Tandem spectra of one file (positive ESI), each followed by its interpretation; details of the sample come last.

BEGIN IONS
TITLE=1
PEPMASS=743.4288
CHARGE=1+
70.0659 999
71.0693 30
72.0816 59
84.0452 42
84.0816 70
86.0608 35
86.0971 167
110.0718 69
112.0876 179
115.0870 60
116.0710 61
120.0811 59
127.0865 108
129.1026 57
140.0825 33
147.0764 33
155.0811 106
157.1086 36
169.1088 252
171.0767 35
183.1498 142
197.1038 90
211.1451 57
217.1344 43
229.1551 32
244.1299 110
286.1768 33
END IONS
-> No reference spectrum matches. No formula scored well. Small ions: 169.1088 C7H13N4O+, 129.1026 C6H13N2O+, 120.0811 C8H10N+, 116.0710 C5H10NO2+, 115.0870 C5H11N2O+, 110.0718 C5H8N3+, 86.0971 C5H12N+, 84.0816 C5H10N+. tR 271 s.

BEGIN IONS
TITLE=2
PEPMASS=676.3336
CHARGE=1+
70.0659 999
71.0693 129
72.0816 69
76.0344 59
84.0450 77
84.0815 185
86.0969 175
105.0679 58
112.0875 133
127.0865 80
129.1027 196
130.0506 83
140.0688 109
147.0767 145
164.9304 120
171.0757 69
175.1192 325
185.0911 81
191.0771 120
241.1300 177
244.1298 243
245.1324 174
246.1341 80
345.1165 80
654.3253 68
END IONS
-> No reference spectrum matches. No formula scored well. Small ions: 147.0767 C5H11N2O3+, 130.0506 C5H8NO3+, 129.1027 C6H13N2O+, 112.0875 C5H10N3+, 86.0969 C5H12N+, 84.0815 C5H10N+, 84.0450 C4H6NO+, 70.0659 C4H8N+. tR 41 s.

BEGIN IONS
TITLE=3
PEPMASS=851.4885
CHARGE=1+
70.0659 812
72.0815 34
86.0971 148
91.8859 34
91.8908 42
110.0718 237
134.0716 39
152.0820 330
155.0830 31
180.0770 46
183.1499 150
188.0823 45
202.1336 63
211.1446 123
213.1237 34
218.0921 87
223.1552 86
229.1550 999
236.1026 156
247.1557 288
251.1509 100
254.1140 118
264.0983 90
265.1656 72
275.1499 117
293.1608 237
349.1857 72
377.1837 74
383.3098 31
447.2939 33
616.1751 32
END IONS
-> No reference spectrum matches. No formula scored well. Small ions: 152.0820 C7H10N3O+, 110.0718 C5H8N3+, 86.0971 C5H12N+. tR 353 s.

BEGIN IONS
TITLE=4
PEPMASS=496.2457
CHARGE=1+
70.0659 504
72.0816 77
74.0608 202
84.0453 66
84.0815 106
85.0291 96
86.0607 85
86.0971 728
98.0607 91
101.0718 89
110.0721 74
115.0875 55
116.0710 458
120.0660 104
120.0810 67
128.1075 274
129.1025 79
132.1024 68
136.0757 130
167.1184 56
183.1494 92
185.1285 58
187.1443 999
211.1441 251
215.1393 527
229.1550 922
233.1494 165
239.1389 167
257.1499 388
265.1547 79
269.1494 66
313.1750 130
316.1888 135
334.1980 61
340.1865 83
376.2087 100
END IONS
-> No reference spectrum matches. No formula scored well. Small ions: 167.1184 C9H15N2O+, 136.0757 C8H10NO+, 132.1024 C6H14NO2+, 129.1025 C6H13N2O+, 128.1075 C7H14NO+, 120.0810 C8H10N+, 120.0660 C4H10NO3+, 116.0710 C5H10NO2+, 115.0875 C5H11N2O+, 101.0718 C4H9N2O+, 98.0607 C5H8NO+, 86.0971 C5H12N+, 86.0607 C4H8NO+, 85.0291 C4H5O2+, 84.0815 C5H10N+, 74.0608 C3H8NO+, 72.0816 C4H10N+, 70.0659 C4H8N+. tR 127 s.

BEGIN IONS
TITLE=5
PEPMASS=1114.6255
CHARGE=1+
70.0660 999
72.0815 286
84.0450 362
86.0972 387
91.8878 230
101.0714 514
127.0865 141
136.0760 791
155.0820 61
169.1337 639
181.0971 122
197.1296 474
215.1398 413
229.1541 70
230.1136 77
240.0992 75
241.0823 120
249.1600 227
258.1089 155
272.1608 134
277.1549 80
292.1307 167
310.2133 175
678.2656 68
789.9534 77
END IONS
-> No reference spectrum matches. No formula scored well. Small ions: 169.1337 C9H17N2O+, 155.0820 C7H11N2O2+, 136.0760 C8H10NO+, 127.0865 C6H11N2O+, 101.0714 C4H9N2O+, 86.0972 C5H12N+, 84.0450 C4H6NO+, 72.0815 C4H10N+. tR 339 s.

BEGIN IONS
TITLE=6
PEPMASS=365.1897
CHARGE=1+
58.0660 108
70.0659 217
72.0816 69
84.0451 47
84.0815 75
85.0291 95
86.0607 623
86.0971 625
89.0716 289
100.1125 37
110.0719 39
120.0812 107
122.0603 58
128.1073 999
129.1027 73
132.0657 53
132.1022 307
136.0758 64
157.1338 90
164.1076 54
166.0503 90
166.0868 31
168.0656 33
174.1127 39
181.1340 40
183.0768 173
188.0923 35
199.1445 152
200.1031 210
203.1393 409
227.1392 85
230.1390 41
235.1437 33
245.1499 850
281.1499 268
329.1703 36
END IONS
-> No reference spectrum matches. No formula scored well. Small ions: 164.1076 C10H14NO+, 157.1338 C8H17N2O+, 136.0758 C8H10NO+, 132.1022 C6H14NO2+, 132.0657 C5H10NO3+, 129.1027 C6H13N2O+, 128.1073 C7H14NO+, 122.0603 C7H8NO+, 120.0812 C8H10N+, 89.0716 C3H9N2O+, 86.0971 C5H12N+, 86.0607 C4H8NO+, 85.0291 C4H5O2+, 84.0815 C5H10N+, 72.0816 C4H10N+, 70.0659 C4H8N+. tR 90 s.

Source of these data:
Acquired on: Q Exactive
Run type: medium control
Method: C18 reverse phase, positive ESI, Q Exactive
Extract: methanol-water 1:1
Treatment: chemical mixture added
Time: 18 h
Data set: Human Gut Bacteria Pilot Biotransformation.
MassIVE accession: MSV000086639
